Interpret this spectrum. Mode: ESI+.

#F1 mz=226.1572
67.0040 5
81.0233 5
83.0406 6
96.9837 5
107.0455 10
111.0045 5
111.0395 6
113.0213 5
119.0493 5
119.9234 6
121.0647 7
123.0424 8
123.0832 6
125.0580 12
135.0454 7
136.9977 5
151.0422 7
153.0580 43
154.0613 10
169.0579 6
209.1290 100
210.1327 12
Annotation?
Neutral losses: NH3 to 209.1290. Retention time: 2.8 min.

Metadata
Acquired on: impact HD
Study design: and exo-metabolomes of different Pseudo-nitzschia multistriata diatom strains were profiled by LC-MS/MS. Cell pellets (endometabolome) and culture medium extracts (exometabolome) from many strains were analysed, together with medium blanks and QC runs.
Sample metadata: run type: pooled QC
Title: Pseudo-nitzschia multistriata
Accession: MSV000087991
